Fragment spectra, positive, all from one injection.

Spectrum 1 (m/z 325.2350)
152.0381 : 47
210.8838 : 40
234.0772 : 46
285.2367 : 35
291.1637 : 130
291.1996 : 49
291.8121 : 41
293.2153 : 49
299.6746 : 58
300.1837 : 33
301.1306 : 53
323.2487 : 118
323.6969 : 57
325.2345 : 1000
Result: Ion formula C17H34NaO4+; adduct and structure open. This ion alone may not settle the call. It comes off at 8.1 min.

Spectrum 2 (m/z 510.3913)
86.0977 : 13
104.1069 : 256 = C5H14NO+
105.1087 : 13
125.0000 : 49 = C2H6O4P+
184.0742 : 167 = C5H15NO4P+
240.1016 : 13
244.9592 : 11
305.2166 : 11
342.2080 : 13
369.3050 : 39
467.2309 : 11
507.3340 : 13
508.3795 : 62
510.3938 : 1000 = C26H57NO6P+ (precursor)
Result: Ion C26H57NO6P+, likely [M+H]+ of C26H56NO6P; structure open. A better scan would help confirm this. Confidence 0.92. It comes off at 8.4 min.

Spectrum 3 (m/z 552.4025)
104.1077 : 120 = C5H14NO+
105.1101 : 55
125.0000 : 53 = C2H6O4P+
184.0755 : 729 = C12H10NO+
284.2874 : 51
329.1994 : 56
330.2294 : 52
367.7193 : 55
369.3340 : 73
412.2473 : 51 = C18H39NO7P+
526.9998 : 78
549.3824 : 73
550.3894 : 117
552.4014 : 1000 = C28H59NO7P+ (precursor)
Result: Tentatively the lipid LPC 20:0 or its isomer PC O-20:0 (C28H58NO7P, [M+H]+). Confidence 0.58. It comes off at 8.4 min.

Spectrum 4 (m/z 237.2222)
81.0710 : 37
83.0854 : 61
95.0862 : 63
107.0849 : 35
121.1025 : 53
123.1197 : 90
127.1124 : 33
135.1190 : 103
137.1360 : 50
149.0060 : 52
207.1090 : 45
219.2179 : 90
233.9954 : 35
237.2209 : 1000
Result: Ion formula probably C16H29O+. It comes off at 8.4 min.

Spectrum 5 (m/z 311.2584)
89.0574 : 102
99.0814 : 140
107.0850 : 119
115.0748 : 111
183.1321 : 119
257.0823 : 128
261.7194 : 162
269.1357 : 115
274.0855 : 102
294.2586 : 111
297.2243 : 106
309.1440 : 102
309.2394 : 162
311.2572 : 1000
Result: Ion formula probably C19H35O3+. It comes off at 8.5 min.

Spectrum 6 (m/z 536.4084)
104.1071 : 298 = C5H14NO+
105.1106 : 46
125.0015 : 26
184.0730 : 316 = C5H15NO4P+
244.9652 : 30
270.2693 : 36
337.2087 : 30
351.2471 : 23
355.3188 : 31
368.9950 : 27
421.1421 : 29
472.1508 : 25
534.4003 : 45
536.4093 : 1000 = C28H59NO6P+ (precursor)
Result: Tentatively the lipid LPC O-20:1 (C28H58NO6P, [M+H]+). Confidence 0.58. It comes off at 8.6 min.

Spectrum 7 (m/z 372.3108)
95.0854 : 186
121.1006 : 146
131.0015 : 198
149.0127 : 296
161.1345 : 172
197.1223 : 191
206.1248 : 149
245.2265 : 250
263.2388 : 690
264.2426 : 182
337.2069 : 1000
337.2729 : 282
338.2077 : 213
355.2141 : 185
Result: Ion formula probably C21H42NO4+. This ion alone may not settle the call. Much of the strong signal is not assigned to this ion. It comes off at 8.9 min.

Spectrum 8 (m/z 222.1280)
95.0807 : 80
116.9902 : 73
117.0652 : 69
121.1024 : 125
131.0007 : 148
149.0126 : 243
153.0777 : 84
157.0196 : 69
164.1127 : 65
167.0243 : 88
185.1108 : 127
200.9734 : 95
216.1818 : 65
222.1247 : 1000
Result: Formula: undetermined. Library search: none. It comes off at 9.0 min.

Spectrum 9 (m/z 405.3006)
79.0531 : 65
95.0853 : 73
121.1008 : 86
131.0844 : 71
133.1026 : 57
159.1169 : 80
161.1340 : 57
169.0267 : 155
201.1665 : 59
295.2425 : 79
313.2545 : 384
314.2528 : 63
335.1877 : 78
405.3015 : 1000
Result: Ion C25H41O4+, likely [M+H]+ of C25H40O4; structure open. It comes off at 9.0 min.

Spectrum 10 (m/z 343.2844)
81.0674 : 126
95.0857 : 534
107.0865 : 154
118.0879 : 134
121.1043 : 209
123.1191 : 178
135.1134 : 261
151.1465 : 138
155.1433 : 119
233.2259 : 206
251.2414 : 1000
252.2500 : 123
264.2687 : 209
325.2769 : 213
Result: Ion formula C20H39O4+; adduct and structure open. Much of the strong signal is not assigned to this ion. It comes off at 9.0 min.

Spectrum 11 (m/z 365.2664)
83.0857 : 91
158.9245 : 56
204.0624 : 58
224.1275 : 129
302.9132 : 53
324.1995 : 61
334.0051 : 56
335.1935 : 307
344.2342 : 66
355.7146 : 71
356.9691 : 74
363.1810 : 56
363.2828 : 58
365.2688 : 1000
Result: Ion formula C20H38NaO4+; adduct and structure open. This ion alone may not settle the call. It comes off at 9.0 min.

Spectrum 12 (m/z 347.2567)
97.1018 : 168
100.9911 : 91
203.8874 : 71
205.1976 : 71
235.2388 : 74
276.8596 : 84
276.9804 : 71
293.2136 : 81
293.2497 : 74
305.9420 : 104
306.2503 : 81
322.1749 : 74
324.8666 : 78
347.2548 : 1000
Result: Ion formula probably C20H36NaO3+. This ion alone may not settle the call. It comes off at 9.1 min.

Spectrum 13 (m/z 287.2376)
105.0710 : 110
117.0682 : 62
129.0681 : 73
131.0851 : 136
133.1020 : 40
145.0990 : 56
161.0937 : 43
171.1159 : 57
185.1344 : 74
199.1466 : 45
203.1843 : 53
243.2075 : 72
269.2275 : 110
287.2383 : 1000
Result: Ion formula C20H31O+; adduct and structure open. It comes off at 9.4 min.

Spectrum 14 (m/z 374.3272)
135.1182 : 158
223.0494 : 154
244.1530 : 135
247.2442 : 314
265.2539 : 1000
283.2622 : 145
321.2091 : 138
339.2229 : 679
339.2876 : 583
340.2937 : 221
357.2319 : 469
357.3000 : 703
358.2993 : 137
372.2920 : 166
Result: Ion formula C21H44NO4+; adduct and structure open. A better scan would help confirm this. It comes off at 9.6 min.

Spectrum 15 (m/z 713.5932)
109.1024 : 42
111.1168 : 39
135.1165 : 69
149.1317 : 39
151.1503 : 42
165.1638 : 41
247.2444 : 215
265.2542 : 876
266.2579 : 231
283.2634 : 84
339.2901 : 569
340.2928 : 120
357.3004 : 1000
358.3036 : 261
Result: Ion formula probably C42H81O8+. This ion alone may not settle the call. It comes off at 9.6 min.

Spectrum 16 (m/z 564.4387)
104.1067 : 418 = C5H14NO+
124.9963 : 43
136.9311 : 19
167.0688 : 36
169.0522 : 21
184.0448 : 30
184.0737 : 196 = C5H15NO4P+
204.1402 : 22
237.1944 : 19
251.0280 : 19
399.2696 : 20
561.3994 : 36
562.3285 : 26
564.4387 : 1000 = C30H63NO6P+ (precursor)
Result: Probably LPC O-22:1, C30H62NO6P, as [M+H]+. Confidence 0.74. It comes off at 9.7 min.

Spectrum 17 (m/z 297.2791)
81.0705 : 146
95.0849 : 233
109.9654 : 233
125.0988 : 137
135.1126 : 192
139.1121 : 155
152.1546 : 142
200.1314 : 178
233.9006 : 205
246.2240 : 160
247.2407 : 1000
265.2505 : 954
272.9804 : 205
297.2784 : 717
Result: Ion formula C19H37O2+; adduct and structure open. It comes off at 9.7 min.

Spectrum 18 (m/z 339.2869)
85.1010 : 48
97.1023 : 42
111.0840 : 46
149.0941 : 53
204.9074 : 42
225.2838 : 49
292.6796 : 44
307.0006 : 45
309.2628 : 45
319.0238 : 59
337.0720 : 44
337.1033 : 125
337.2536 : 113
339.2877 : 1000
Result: Low-mass fragments fit 85.1010 C6H13+. Formula: undetermined. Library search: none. It comes off at 9.8 min.

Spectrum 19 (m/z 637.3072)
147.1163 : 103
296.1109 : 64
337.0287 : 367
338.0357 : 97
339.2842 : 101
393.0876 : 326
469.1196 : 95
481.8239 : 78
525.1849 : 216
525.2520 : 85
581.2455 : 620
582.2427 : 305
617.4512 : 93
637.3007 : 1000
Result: Losses from the precursor: C4H8 to 581.2455. Low-mass fragments fit 147.1163 C11H15+. Formula: undetermined. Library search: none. It comes off at 9.9 min.

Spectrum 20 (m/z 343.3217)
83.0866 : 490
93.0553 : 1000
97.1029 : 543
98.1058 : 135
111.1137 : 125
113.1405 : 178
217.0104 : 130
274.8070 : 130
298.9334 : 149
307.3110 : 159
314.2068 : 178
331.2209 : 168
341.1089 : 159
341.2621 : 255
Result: Tentatively the lipid MG O-18:1 (C21H42O3, [M+H]+). Much of the strong signal is not assigned to this ion. It comes off at 10.1 min.

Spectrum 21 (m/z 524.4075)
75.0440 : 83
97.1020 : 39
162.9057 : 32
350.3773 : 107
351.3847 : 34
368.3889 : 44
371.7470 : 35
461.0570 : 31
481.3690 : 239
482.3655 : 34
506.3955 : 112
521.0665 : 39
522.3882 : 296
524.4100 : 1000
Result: Ion formula probably C27H59NO6P+. It comes off at 10.3 min.

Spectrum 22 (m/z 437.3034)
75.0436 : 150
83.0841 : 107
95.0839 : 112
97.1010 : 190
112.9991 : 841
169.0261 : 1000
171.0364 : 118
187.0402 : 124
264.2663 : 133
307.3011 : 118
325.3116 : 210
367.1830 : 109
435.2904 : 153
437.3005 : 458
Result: Low-mass fragments fit 97.1010 C7H13+, 75.0436 C3H7O2+. Formula: undetermined. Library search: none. It comes off at 10.6 min.

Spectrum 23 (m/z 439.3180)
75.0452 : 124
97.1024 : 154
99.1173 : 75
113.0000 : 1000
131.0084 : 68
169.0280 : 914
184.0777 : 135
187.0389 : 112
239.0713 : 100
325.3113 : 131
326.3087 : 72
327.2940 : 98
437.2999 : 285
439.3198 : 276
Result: Ion C22H48O6P+, likely [M+H]+ of C22H47O6P; structure open. It comes off at 10.6 min.

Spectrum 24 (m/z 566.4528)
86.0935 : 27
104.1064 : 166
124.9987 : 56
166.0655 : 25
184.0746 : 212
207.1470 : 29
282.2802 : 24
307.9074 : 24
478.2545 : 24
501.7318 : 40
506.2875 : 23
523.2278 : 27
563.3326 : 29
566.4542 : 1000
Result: Ion formula C30H65NO6P+; adduct and structure open. A better scan would help confirm this. It comes off at 10.8 min.

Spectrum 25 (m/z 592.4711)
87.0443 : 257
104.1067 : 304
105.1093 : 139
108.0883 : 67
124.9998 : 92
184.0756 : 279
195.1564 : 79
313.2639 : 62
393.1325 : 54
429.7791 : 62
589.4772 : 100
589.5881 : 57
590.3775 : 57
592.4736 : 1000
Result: Tentatively the lipid LPC O-24:1 (C32H66NO6P, [M+H]+). It comes off at 10.9 min.

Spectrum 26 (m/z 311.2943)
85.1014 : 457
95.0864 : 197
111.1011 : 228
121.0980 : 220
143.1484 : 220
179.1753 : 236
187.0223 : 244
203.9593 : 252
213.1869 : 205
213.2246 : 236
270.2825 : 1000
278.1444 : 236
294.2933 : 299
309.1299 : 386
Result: Ion formula probably C20H39O2+. Much of the strong signal is not assigned to this ion. It comes off at 11.1 min.

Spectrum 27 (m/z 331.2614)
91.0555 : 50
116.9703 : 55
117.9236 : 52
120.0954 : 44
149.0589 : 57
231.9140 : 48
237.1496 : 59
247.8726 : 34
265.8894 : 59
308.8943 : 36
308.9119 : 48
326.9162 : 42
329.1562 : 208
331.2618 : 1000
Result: Ion formula C20H36NaO2+; adduct and structure open. This ion alone may not settle the call. It comes off at 11.5 min.

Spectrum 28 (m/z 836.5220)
131.0858 : 91 = C10H11+
133.1019 : 33 = C10H13+
184.0739 : 442 = C5H15NO4P+
354.2786 : 59
385.2738 : 53 = C25H37O3+
651.5417 : 47
695.5056 : 815 = C47H67O4+
696.5079 : 373
697.5132 : 95
832.5772 : 46
833.6928 : 37
834.5266 : 38
834.6056 : 106
836.5212 : 1000 = C49H75NO8P+ (precursor)
Result: Ion formula probably C49H75NO8P+. Confidence 0.59. It comes off at 11.7 min.

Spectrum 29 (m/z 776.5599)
87.0444 : 107 = C4H7O2+
184.0749 : 1000
294.3117 : 111
385.2739 : 497 = C25H37O3+
386.2824 : 352 = C21H41NO3P+
392.2925 : 248 = C20H43NO4P+
393.2939 : 94
635.5427 : 219 = C43H71O3+
636.5485 : 140 = C39H75NO3P+
639.5724 : 102 = C43H75O3+
641.5295 : 107 = C38H74O5P+
693.9810 : 91
772.5901 : 120
776.5611 : 559 = C45H79NO7P+ (precursor)
Result: Ion formula C45H79NO7P+; adduct and structure open. Likely class: Glycerophospholipids. Confidence 0.99. It comes off at 11.9 min.

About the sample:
Organism: Mus musculus
Acquired on: Bruker impact HD (Q-TOF)
Material: maternal small intestine
Time: embryonic day 17.5
Study: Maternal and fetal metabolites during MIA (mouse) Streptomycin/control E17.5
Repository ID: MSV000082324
